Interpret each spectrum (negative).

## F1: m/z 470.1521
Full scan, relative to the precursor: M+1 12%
abundant (above 30% of base peak): 128.0344 [C5H6NO3-].
ID: Ion formula probably C17H28NO14-. (p = 0.67). Elutes at 0.9 min. CE 40.
Structure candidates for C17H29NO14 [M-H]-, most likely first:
- NC(CCC(=O)OCC1OC(OC2C(CO)OC(O)C(O)C2O)C(O)C(O)C1O)C(=O)O 0.23
- NC(CCC(=O)OCC1OC(OC2(CO)OC(CO)C(O)C2O)C(O)C(O)C1O)C(=O)O 0.03
- not listed 0.74

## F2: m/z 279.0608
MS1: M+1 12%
abundant (above 30% of base peak): 128.0345 [C5H6NO3-]. less abundant (10-30%): 279.0596 [precursor].
ID: Tentatively PyroGlu-Glu, O=C(O)CCC(NC(=O)C1CCC(=O)N1)C(=O)O or a related isomer (C10H14N2O6, [M+Na-2H]-). Class: Carboxylic acids and derivatives. This ion alone may not settle the call. (p = 0.59). Elutes at 0.9 min. CE 40.

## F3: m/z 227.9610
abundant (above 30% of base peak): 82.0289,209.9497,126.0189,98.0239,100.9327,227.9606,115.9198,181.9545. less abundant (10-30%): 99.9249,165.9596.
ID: Likely inorganic or metal-containing ion. (p = 0.80). Elutes at 0.9 min. CE 40.

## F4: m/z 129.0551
abundant (above 30% of base peak): 85.0285 [C4H5O2- loss of C2H4O]. less abundant (10-30%): 101.0232 [C4H5O3- loss of C2H4],83.0325,85.0463.
ID: Likely formula C6H10O3 ([M-H]-, ion C6H9O3-). (p = 0.87) The spectrum may be mixed. Elutes at 0.9 min. CE 40.
Structure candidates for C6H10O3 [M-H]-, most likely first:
- 4-methyl-2-oxopentanoic acid, CC(C)CC(=O)C(=O)O 0.25
- 4-hydroxy-2-methylidenepentanoic acid, C=C(CC(C)O)C(=O)O 0.13
- 2-Oxohexanoic acid, CCCCC(=O)C(=O)O 0.06
- 2-ethenoxybutanoic acid, C=COC(CC)C(=O)O 0.04
- not listed 0.52

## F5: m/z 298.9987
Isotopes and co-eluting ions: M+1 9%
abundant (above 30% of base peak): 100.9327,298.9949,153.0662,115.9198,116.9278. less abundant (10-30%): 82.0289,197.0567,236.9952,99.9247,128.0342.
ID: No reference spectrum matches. No confident formula. By mass alone: 82.0289 C4H4NO-. Elutes at 0.9 min. CE 40.

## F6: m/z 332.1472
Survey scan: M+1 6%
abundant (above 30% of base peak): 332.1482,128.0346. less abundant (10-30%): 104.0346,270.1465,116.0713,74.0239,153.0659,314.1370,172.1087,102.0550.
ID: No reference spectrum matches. No confident formula. By mass alone: 128.0346 C5H6NO3-, 116.0713 C5H10NO2-, 104.0346 C3H6NO3-, 102.0550 C4H8NO2-, 74.0239 C2H4NO2-. Elutes at 1.0 min. CE 40.

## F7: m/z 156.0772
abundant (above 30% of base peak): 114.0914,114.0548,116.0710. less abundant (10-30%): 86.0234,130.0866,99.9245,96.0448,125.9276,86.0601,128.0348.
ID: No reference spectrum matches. No confident formula. By mass alone: 114.0548 C5H8NO2-, 86.0601 C4H8NO-, 86.0234 C3H4NO2-. The spectrum may be mixed. Elutes at 1.0 min. CE 40.

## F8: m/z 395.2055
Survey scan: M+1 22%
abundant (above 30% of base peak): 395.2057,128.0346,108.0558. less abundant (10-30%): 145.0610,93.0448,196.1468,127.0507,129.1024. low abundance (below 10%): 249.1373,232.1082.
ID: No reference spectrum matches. No confident formula. By mass alone: 128.0346 C5H6NO3-. Elutes at 1.0 min. CE 40.

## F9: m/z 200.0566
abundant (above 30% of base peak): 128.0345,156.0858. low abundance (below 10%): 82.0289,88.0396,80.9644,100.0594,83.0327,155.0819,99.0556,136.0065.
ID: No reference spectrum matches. No confident formula. By mass alone: 128.0345 C5H6NO3-, 88.0396 C3H6NO2-, 82.0289 C4H4NO-. The spectrum may be mixed. Elutes at 1.0 min. CE 40.

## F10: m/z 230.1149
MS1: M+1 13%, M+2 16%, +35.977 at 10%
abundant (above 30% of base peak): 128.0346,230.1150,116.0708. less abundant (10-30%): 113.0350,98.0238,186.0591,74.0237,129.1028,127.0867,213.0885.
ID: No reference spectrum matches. No confident formula. By mass alone: 128.0346 C5H6NO3-, 116.0708 C5H10NO2-, 98.0238 C4H4NO2-, 74.0237 C2H4NO2-. Elutes at 1.0 min. CE 40.

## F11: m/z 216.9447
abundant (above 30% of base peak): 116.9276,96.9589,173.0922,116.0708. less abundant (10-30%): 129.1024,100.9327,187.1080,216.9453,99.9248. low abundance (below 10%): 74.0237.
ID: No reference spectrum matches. No confident formula. The spectrum may be mixed. Elutes at 1.0 min. CE 40.

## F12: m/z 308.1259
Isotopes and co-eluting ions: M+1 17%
abundant (above 30% of base peak): 308.1251 [precursor]. less abundant (10-30%): 140.0822 [C6H10N3O-],127.0504 [C5H7N2O2-],128.0342 [C5H6NO3-],73.0398 [C2H5N2O-],84.0446 [C4H6NO-],290.1140 [C14H16N3O4- loss of H2O],184.0724,145.0606 [C5H9N2O3-]. low abundance (below 10%): 119.0491 [C8H7O-].
ID: Tentatively tyrosylglutamine, NC(=O)CCC(NC(=O)C(N)Cc1ccc(O)cc1)C(=O)O or a related isomer (C14H19N3O5, [M-H]-). Class: Carboxylic acids and derivatives. (p = 0.64). Elutes at 1.0 min. CE 40.
Structure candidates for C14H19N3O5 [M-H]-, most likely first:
- tyrosylglutamine, NC(=O)CCC(NC(=O)C(N)Cc1ccc(O)cc1)C(=O)O 0.64
- not listed 0.36

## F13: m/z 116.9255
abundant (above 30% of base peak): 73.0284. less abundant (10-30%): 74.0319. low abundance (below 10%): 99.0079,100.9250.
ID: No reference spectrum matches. No confident formula. The spectrum may be mixed. Elutes at 1.0 min. CE 40.

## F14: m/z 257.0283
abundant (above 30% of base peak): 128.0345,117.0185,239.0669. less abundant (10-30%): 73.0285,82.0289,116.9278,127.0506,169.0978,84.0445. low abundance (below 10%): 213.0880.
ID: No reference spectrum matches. No confident formula. By mass alone: 82.0289 C4H4NO-, 73.0285 C3H5O2-. The spectrum may be mixed. Elutes at 1.0 min. CE 40.

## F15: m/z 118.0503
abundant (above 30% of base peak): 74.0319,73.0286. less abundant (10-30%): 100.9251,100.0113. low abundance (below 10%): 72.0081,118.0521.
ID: Likely formula C4H9NO3 ([M-H]-, ion C4H8NO3-). The spectrum may be mixed. Elutes at 1.0 min. CE 40.
